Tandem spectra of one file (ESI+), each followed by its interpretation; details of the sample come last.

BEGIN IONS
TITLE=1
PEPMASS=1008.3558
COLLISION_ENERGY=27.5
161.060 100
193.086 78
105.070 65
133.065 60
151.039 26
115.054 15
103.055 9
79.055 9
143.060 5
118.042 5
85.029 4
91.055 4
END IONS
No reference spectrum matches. No confident formula. Low-mass fragments fit 143.060 C9H7N2+, 115.054 C9H7+, 105.070 C8H9+, 103.055 C8H7+, 79.055 C6H7+.

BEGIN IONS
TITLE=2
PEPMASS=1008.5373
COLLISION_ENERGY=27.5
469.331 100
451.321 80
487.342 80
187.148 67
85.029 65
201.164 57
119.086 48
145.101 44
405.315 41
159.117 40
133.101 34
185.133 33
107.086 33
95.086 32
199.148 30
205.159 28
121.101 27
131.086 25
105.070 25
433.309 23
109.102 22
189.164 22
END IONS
[M+NH4]+ of C48H78O21; a weak lead is CC1(C)CCC2(C(=O)OC3OC(CO)C(O)C(O)C3O)CCC3(C)C(=CCC4C5(C)CC(O)C(OC6OC(CO)C(O)C(OC7OC(CO)C(O)C(O)C7O)C6O)C(C)(CO)C5CCC43C)C2C1O or something close to it. Likely class: Prenol lipids. Confidence 0.52.
Peaks:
85.029 = C4H5O2+
95.086 = C7H11+
105.070 = C8H9+
107.086 = C8H11+
109.102 = C8H13+
119.086 = C9H11+
121.101 = C9H13+
131.086 = C10H11+
133.101 = C10H13+
145.101 = C11H13+
159.117 = C12H15+
185.133 = C14H17+
187.148 = C14H19+
189.164 = C14H21+
199.148 = C15H19+
201.164 = C15H21+
205.159 = C14H21O+
405.315 = C29H41O+
451.321 = C30H43O3+
469.331 = C30H45O4+
487.342 = C30H47O5+

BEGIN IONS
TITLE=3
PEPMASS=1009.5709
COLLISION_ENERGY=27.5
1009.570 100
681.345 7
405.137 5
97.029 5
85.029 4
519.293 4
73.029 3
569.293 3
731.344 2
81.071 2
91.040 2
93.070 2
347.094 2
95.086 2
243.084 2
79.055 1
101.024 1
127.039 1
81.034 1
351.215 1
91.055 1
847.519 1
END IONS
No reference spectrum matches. No confident formula. Mass differences fit C6H10O5 to 847.519. Low-mass fragments fit 127.039 C6H7O3+, 101.024 C4H5O3+, 97.029 C5H5O2+, 95.086 C7H11+, 93.070 C7H9+, 91.055 C7H7+, 91.040 C3H7O3+, 85.029 C4H5O2+, 81.071 C6H9+, 81.034 C5H5O+. Often a marker: 91.055 (benzyl or tropylium); isomers are possible.

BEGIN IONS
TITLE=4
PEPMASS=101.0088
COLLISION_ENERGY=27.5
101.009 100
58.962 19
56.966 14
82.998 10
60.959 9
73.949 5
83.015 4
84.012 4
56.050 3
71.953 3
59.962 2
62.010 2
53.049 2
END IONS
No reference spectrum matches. No confident formula. Mass differences fit H2O to 82.998, C3H6 to 58.962.

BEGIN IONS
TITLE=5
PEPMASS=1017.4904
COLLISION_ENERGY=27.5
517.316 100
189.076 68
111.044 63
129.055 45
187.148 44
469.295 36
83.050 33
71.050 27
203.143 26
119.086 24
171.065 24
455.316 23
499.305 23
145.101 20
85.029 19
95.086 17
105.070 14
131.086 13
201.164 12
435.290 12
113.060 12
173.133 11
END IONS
Ion C49H77O22+, likely [M+H]+ of C49H76O22; structure open. Confidence 0.89.
Peaks:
71.050 = C4H7O+
83.050 = C5H7O+
85.029 = C4H5O2+
95.086 = C7H11+
105.070 = C8H9+
111.044 = C6H7O2+
113.060 = C6H9O2+
119.086 = C9H11+
129.055 = C6H9O3+
131.086 = C10H11+
145.101 = C11H13+
171.065 = C8H11O4+
173.133 = C13H17+
187.148 = C14H19+
189.076 = C8H13O5+
201.164 = C15H21+
203.143 = C14H19O+
435.290 = C29H39O3+
455.316 = C29H43O4+
469.295 = C29H41O5+
499.305 = C30H43O6+
517.316 = C30H45O7+

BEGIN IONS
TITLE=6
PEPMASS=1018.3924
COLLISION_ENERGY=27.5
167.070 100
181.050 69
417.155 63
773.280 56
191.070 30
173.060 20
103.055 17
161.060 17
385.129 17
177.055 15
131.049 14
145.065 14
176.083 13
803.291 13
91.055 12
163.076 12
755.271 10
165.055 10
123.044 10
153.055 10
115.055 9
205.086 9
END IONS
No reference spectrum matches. No confident formula. Low-mass fragments fit 153.055 C8H9O3+, 145.065 C10H9O+, 123.044 C7H7O2+, 115.055 C9H7+, 103.055 C8H7+, 91.055 C7H7+.

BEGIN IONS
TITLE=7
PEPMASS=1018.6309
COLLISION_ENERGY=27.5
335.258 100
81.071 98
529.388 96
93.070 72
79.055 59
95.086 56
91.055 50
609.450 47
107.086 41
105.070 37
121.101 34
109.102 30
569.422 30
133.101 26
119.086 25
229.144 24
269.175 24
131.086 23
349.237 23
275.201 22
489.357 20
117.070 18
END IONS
Ion formula probably C52H92NO18+. Confidence 0.67.
Peaks:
79.055 = C6H7+
81.071 = C6H9+
91.055 = C7H7+
93.070 = C7H9+
95.086 = C7H11+
105.070 = C8H9+
107.086 = C8H11+
109.102 = C8H13+
117.070 = C9H9+
119.086 = C9H11+
121.101 = C9H13+
131.086 = C10H11+
133.101 = C10H13+
229.144 = C12H21O4+
269.175 = C15H25O4+
275.201 = C18H27O2+
335.258 = C21H35O3+
489.357 = C30H49O5+
569.422 = C36H57O5+

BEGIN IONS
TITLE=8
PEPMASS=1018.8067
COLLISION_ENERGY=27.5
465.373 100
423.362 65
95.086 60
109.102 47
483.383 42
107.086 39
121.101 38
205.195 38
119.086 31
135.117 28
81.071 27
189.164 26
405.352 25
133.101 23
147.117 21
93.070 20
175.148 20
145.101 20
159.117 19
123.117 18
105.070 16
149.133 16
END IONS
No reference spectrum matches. No confident formula. Low-mass fragments fit 159.117 C12H15+, 149.133 C11H17+, 147.117 C11H15+, 145.101 C11H13+, 135.117 C10H15+, 133.101 C10H13+, 123.117 C9H15+, 121.101 C9H13+, 119.086 C9H11+, 109.102 C8H13+, 107.086 C8H11+, 105.070 C8H9+, 95.086 C7H11+, 93.070 C7H9+, 81.071 C6H9+.

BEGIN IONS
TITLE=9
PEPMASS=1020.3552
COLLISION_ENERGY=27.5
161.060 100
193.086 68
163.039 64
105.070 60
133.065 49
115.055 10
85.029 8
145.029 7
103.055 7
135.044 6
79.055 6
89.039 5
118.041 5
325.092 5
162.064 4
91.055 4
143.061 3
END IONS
Ion formula probably C44H62NO26+. Confidence 0.58.
Peaks:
79.055 = C6H7+
85.029 = C4H5O2+
89.039 = C7H5+
103.055 = C8H7+
105.070 = C8H9+
115.055 = C9H7+
133.065 = C9H9O+
135.044 = C8H7O2+
145.029 = C9H5O2+
161.060 = C10H9O2+
163.039 = C9H7O3+
193.086 = C11H13O3+
325.092 = C15H17O8+

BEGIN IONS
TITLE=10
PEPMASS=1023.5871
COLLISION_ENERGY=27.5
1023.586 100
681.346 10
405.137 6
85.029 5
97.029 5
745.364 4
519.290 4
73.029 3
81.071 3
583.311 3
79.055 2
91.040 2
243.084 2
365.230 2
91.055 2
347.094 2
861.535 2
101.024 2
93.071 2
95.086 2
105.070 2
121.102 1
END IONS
Ion formula probably C52H88NaO18+. Confidence 0.51.
Peaks:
73.029 = C3H5O2+
79.055 = C6H7+
81.071 = C6H9+
85.029 = C4H5O2+
91.040 = C3H7O3+
91.055 = C7H7+
93.071 = C7H9+
95.086 = C7H11+
97.029 = C5H5O2+
101.024 = C4H5O3+
105.070 = C8H9+
121.102 = C9H13+
243.084 = C9H16NaO6+
365.230 = C19H34NaO5+
405.137 = C15H26NaO11+
519.290 = C36H39O3+
583.311 = C28H48NaO11+
681.346 = C33H54NaO13+
861.535 = C46H78NaO13+
1023.586 = C52H88NaO18+ (precursor)

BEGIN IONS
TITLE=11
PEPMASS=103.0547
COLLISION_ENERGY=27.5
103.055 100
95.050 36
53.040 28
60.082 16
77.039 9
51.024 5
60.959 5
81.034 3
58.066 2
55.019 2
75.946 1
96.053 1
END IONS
Ion formula probably C8H7+. This spectrum alone may not be enough to confirm it.

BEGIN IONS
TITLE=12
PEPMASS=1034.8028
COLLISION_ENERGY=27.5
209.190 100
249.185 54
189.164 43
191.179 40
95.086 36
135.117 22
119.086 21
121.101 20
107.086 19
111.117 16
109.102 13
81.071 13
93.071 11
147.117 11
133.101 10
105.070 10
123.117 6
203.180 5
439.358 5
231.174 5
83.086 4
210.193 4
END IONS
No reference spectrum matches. No confident formula. Low-mass fragments fit 147.117 C11H15+, 135.117 C10H15+, 133.101 C10H13+, 123.117 C9H15+, 121.101 C9H13+, 119.086 C9H11+, 111.117 C8H15+, 109.102 C8H13+, 107.086 C8H11+, 105.070 C8H9+, 95.086 C7H11+, 93.071 C7H9+.

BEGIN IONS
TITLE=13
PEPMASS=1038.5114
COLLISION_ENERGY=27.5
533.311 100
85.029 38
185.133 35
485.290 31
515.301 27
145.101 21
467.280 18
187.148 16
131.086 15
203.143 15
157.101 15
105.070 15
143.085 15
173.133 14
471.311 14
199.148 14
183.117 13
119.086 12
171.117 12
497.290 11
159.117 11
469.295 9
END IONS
Ion formula probably C48H80NO23+. Confidence 0.84.
Peaks:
85.029 = C4H5O2+
105.070 = C8H9+
119.086 = C9H11+
131.086 = C10H11+
143.085 = C11H11+
145.101 = C11H13+
157.101 = C12H13+
159.117 = C12H15+
171.117 = C13H15+
173.133 = C13H17+
183.117 = C14H15+
185.133 = C14H17+
199.148 = C15H19+
203.143 = C14H19O+
467.280 = C29H39O5+
469.295 = C29H41O5+
471.311 = C29H43O5+
485.290 = C29H41O6+
497.290 = C30H41O6+
515.301 = C30H43O7+

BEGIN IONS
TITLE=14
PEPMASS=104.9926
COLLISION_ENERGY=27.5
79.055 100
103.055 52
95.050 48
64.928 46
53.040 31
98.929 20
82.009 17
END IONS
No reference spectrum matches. No confident formula.

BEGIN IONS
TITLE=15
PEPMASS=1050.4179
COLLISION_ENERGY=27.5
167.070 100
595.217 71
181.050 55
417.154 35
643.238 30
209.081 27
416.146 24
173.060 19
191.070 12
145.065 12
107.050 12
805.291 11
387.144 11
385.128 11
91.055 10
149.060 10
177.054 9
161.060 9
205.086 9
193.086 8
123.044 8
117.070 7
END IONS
Ion C50H68NO23+, likely [M+NH4]+ of C50H64O23; structure open. Likely class: Lignan glycosides. Confidence 0.86.
Peaks:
91.055 = C7H7+
107.050 = C7H7O+
117.070 = C9H9+
123.044 = C7H7O2+
145.065 = C10H9O+
149.060 = C9H9O2+
161.060 = C10H9O2+
167.070 = C9H11O3+
173.060 = C11H9O2+
177.054 = C10H9O3+
181.050 = C9H9O4+
191.070 = C11H11O3+
193.086 = C11H13O3+
205.086 = C12H13O3+
209.081 = C11H13O4+
385.128 = C21H21O7+
387.144 = C21H23O7+
416.146 = C22H24O8+•
595.217 = C32H35O11+
643.238 = C33H39O13+
805.291 = C39H49O18+

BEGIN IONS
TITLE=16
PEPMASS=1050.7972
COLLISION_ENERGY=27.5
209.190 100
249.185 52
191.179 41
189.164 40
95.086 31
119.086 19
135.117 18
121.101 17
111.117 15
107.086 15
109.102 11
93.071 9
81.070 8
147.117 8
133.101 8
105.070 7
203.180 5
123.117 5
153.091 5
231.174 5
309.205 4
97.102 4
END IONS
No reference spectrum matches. No confident formula. Low-mass fragments fit 147.117 C11H15+, 135.117 C10H15+, 133.101 C10H13+, 121.101 C9H13+, 119.086 C9H11+, 111.117 C8H15+, 109.102 C8H13+, 107.086 C8H11+, 105.070 C8H9+, 95.086 C7H11+, 93.071 C7H9+, 81.070 C6H9+.

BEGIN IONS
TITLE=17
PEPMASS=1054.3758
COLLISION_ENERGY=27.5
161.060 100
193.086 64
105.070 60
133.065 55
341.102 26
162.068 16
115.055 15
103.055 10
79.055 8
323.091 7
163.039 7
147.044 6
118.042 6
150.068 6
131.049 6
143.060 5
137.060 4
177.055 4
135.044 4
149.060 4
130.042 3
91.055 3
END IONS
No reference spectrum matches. No confident formula. Low-mass fragments fit 131.049 C9H7O+, 115.055 C9H7+, 105.070 C8H9+, 103.055 C8H7+, 79.055 C6H7+.

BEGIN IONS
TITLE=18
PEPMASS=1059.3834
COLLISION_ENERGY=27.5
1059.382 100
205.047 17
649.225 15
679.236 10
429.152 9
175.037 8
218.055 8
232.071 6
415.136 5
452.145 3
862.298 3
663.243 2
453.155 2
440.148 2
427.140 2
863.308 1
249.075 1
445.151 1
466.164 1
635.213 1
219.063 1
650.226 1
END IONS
Ion formula probably C53H64NaO21+. Confidence 0.58.
Peaks:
175.037 = C8H8NaO3+
205.047 = C9H10NaO4+
218.055 = C10H11NaO4+•
219.063 = C10H12NaO4+
232.071 = C11H13NaO4+•
249.075 = C11H14NaO5+
415.136 = C20H24NaO8+
427.140 = C23H23O8+
429.152 = C21H26NaO8+
440.148 = C24H24O8+•
445.151 = C23H25O9+
452.145 = C23H25NaO8+•
453.155 = C25H25O8+
649.225 = C33H38NaO12+
679.236 = C34H40NaO13+
1059.382 = C53H64NaO21+ (precursor)
Structure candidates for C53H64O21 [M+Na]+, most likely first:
COc1cc(C(O)C(CO)Oc2ccc(C(O)C(CO)Oc3c(OC)cc(C4OCC5C(c6cc(OC)c(OC(CO)C(O)c7cc(OC)c(O)c(OC)c7)c(OC)c6)OCC45)cc3OC)cc2OC)ccc1O (in silico): 6%
COc1cc(C(O)C(CO)Oc2c(OC)cc(C(O)C(CO)Oc3c(OC)cc(C4OCC5C(c6cc(OC)c(OC(CO)C(O)c7ccc(O)c(OC)c7)c(OC)c6)OCC45)cc3OC)cc2OC)ccc1O (in silico): 5%
not listed: 89%

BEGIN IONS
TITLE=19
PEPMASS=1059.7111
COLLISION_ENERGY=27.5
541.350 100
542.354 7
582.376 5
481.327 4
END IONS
The ion is C62H100NaO12+. Much of the strong signal is not assigned to this ion.

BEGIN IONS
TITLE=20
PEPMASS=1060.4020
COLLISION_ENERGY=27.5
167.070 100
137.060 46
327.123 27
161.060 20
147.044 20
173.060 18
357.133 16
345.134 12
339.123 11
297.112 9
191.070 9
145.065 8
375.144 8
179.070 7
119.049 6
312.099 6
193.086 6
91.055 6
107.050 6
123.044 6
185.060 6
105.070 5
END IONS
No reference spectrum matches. No confident formula. Low-mass fragments fit 123.044 C7H7O2+, 107.050 C7H7O+, 91.055 C7H7+.

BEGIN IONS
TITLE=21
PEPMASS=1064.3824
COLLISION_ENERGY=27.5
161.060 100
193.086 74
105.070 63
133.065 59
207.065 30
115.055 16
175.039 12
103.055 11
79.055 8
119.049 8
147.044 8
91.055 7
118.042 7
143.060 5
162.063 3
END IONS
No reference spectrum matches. No confident formula. Low-mass fragments fit 115.055 C9H7+, 105.070 C8H9+, 103.055 C8H7+, 91.055 C7H7+.

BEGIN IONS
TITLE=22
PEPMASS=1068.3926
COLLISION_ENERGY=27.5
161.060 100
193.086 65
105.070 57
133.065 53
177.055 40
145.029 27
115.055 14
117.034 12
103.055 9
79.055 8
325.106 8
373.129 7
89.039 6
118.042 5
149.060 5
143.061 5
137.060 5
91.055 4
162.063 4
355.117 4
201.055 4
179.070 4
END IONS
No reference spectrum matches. No confident formula. Low-mass fragments fit 115.055 C9H7+, 105.070 C8H9+, 103.055 C8H7+, 89.039 C7H5+, 79.055 C6H7+.

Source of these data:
Study organism: Platycodon grandiflorus
Instrument: Q Exactive
Study: Reference metabolome of Platycodon grandiflorus, several tissues, redundant spectra removed
